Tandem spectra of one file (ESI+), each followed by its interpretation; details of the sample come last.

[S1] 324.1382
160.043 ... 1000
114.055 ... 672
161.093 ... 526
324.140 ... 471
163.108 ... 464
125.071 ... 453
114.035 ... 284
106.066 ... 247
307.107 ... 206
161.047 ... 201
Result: Ion formula probably C15H22N3O3S+. This scan alone may not settle the call. Confidence 0.72. tR 2.0 min.
Chance of each structure for C15H21N3O3S [M+H]+: 0.24 CC1(C)SC(CNC(=O)C(N)c2ccccc2)NC1C(=O)O; 0.76 other

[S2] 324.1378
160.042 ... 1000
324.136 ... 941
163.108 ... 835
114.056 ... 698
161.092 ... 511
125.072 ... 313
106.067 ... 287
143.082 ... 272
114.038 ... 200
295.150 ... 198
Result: Ion formula probably C15H22N3O3S+. This scan alone may not settle the call. Confidence 0.72. tR 2.0 min.
Chance of each structure for C15H21N3O3S [M+H]+: 0.24 CC1(C)SC(CNC(=O)C(N)c2ccccc2)NC1C(=O)O; 0.76 other

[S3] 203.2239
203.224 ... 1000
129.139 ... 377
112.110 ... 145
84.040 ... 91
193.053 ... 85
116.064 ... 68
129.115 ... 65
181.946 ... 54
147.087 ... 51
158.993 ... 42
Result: [M+H]+ of C10H26N4; best candidate, uncertain: Spermine, NCCCNCCCCNCCCN. tR 2.0 min.

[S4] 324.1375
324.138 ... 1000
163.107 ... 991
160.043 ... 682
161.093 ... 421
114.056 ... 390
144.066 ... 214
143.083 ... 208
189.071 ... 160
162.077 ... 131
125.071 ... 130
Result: Fragments: 163.107 C6H15N2O3+, 161.093 C6H13N2O3+, 160.043 C6H10NO2S+, 144.066 C6H10NO3+, 143.083 C6H11N2O2+, 114.056 C5H8NO2+. C15H22N3O3S+; most likely C15H21N3O3S as [M+H]+. No structure assigned. Confidence 0.74. tR 2.0 min.
Chance of each structure for C15H21N3O3S [M+H]+: 0.38 CC1(C)SC(CNC(=O)C(N)c2ccccc2)NC1C(=O)O; 0.62 other

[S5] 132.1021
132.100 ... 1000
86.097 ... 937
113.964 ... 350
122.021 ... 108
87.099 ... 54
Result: C6H14NO2+; most likely C6H13NO2 as [M+H]+. No structure assigned. Likely class: Carboxylic acids and derivatives. Confidence 0.85. tR 2.1 min.
Chance of each structure for C6H13NO2 [M+H]+: 0.13 Isoleucine, CCC(C)C(N)C(=O)O; 0.05 Leucine, CC(C)CC(N)C(=O)O; 0.82 other

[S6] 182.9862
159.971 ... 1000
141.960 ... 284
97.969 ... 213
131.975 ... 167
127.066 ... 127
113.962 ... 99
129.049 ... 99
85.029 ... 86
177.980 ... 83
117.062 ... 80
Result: Likely inorganic or metal-containing ion. Confidence 0.80. tR 2.1 min.

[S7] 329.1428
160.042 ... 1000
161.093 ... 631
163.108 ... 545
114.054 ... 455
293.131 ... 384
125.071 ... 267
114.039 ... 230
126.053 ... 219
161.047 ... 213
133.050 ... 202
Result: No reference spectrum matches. Formula: undetermined. tR 2.1 min.

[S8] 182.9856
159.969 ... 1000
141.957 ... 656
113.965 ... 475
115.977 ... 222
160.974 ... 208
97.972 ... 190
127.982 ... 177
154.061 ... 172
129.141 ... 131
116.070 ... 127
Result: Likely inorganic or metal-containing ion. Confidence 0.80. tR 2.1 min.

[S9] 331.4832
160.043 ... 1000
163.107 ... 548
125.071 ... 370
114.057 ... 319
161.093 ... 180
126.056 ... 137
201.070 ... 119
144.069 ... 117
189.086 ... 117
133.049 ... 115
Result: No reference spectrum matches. Formula: undetermined. tR 2.1 min.

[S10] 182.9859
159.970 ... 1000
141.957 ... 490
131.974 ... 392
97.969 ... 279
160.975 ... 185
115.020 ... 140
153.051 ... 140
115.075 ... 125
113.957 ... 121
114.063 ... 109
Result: Likely inorganic or metal-containing ion. This scan alone may not settle the call. Confidence 0.78. tR 2.1 min.

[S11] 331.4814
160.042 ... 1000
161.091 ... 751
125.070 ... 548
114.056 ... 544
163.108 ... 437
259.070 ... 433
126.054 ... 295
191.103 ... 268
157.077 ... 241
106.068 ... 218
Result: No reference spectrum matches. Formula: undetermined. Small ions: 114.056 C5H8NO2+. tR 2.1 min.

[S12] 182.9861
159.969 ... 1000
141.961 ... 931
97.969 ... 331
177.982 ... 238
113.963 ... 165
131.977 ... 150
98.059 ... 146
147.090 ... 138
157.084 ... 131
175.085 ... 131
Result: Likely inorganic or metal-containing ion. Confidence 0.80. tR 2.2 min.

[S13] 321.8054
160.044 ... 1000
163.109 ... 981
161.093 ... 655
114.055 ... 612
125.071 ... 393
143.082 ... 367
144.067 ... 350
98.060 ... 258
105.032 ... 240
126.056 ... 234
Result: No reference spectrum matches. Formula: undetermined. tR 2.2 min.

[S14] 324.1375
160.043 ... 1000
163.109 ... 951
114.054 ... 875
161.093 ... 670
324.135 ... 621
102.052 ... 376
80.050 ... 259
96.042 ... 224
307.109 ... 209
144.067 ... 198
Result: Ion formula probably C15H22N3O3S+. This scan alone may not settle the call. Confidence 0.71. tR 2.2 min.
Chance of each structure for C15H21N3O3S [M+H]+: 0.24 CC1(C)SC(CNC(=O)C(N)c2ccccc2)NC1C(=O)O; 0.76 other

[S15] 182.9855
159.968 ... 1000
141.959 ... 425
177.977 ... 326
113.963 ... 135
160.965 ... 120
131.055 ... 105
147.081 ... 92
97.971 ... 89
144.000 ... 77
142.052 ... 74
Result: Likely inorganic or metal-containing ion. Confidence 0.80. tR 2.2 min.

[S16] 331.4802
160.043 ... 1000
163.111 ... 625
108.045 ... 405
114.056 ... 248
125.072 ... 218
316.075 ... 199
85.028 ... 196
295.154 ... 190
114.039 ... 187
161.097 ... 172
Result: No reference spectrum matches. Formula: undetermined. Small ions: 114.056 C5H8NO2+. tR 2.2 min.

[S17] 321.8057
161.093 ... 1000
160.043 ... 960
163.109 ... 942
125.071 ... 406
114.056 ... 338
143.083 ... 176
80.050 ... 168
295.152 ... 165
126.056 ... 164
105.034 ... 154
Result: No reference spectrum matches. Formula: undetermined. Small ions: 114.056 C5H8NO2+, 80.050 C5H6N+. tR 2.2 min.

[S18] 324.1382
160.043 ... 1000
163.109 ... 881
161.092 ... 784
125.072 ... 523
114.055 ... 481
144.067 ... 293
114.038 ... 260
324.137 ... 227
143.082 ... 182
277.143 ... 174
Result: Ion formula probably C15H22N3O3S+. This scan alone may not settle the call. Confidence 0.69. tR 2.2 min.
Chance of each structure for C15H21N3O3S [M+H]+: 0.24 CC1(C)SC(CNC(=O)C(N)c2ccccc2)NC1C(=O)O; 0.76 other

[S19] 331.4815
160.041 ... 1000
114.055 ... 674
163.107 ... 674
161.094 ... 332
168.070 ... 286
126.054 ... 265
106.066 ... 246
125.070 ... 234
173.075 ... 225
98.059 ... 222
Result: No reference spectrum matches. Formula: undetermined. Small ions: 106.066 C7H8N+. tR 2.2 min.

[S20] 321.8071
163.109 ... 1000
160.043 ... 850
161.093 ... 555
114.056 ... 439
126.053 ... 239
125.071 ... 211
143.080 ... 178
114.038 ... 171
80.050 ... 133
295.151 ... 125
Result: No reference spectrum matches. Formula: undetermined. Small ions: 114.056 C5H8NO2+, 80.050 C5H6N+. tR 2.2 min.

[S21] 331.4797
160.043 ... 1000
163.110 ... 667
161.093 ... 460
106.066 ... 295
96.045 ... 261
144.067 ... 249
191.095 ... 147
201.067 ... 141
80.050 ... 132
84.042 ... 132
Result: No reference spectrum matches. Formula: undetermined. Small ions: 106.066 C7H8N+, 80.050 C5H6N+. tR 2.2 min.

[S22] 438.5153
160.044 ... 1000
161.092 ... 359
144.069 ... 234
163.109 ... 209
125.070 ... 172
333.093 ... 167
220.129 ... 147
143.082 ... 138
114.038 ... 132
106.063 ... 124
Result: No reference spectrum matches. Formula: undetermined. tR 2.2 min.

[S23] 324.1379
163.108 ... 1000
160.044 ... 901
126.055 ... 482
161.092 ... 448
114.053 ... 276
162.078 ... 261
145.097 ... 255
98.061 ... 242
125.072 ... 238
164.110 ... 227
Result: Ion formula probably C15H22N3O3S+. This scan alone may not settle the call. Confidence 0.70. tR 2.2 min.
Chance of each structure for C15H21N3O3S [M+H]+: 0.24 CC1(C)SC(CNC(=O)C(N)c2ccccc2)NC1C(=O)O; 0.76 other

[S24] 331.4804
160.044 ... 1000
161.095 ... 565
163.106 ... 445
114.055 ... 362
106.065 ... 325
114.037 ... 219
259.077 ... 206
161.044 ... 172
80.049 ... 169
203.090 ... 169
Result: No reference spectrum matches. Formula: undetermined. Small ions: 114.055 C5H8NO2+, 106.065 C7H8N+. tR 2.2 min.

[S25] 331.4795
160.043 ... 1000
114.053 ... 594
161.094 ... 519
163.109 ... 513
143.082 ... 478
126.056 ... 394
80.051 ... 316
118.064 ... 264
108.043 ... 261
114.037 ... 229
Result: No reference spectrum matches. Formula: undetermined. Small ions: 126.056 C6H8NO2+, 80.051 C5H6N+. tR 2.3 min.

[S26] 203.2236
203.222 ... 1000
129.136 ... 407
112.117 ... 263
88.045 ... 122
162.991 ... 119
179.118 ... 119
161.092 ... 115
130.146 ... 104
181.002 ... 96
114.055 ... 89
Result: Ion formula probably C10H27N4+. tR 2.3 min.

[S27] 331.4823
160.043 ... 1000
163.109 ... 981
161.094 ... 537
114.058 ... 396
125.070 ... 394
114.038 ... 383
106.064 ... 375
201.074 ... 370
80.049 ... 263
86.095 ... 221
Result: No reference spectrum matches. Formula: undetermined. Small ions: 86.095 C5H12N+. tR 2.3 min.

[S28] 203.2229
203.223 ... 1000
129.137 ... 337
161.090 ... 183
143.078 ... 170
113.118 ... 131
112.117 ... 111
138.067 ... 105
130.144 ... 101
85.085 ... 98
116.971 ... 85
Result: Tentatively Spermine, NCCCNCCCCNCCCN or a related isomer (C10H26N4, [M+H]+). tR 2.4 min.

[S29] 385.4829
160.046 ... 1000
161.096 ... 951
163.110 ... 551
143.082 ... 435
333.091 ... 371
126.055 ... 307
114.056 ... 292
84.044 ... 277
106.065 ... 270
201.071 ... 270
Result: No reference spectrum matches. Formula: undetermined. Small ions: 114.056 C5H8NO2+, 106.065 C7H8N+. tR 2.4 min.

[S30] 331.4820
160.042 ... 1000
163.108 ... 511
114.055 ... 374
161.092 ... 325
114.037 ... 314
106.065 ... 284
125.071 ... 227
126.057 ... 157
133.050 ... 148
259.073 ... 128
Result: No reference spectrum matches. Formula: undetermined. tR 2.4 min.

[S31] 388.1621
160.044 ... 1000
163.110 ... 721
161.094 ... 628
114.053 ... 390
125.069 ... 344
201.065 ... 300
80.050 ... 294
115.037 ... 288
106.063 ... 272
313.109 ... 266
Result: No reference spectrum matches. Formula: undetermined. Small ions: 80.050 C5H6N+. tR 2.4 min.

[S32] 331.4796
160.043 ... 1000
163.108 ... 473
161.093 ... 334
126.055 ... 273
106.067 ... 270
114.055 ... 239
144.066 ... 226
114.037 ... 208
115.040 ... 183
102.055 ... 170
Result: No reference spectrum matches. Formula: undetermined. Small ions: 102.055 C4H8NO2+. tR 2.4 min.

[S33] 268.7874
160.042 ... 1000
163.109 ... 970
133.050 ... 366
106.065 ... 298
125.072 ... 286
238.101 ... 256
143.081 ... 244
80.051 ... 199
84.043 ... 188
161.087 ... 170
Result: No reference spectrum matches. Formula: undetermined. tR 2.5 min.

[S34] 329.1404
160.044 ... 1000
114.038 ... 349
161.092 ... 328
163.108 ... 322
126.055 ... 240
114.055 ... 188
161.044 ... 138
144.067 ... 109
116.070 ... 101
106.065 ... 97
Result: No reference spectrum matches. Formula: undetermined. Small ions: 116.070 C5H10NO2+. tR 2.5 min.

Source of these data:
Mass spectrometer: maXis
Sample metadata: run type: blank
Study: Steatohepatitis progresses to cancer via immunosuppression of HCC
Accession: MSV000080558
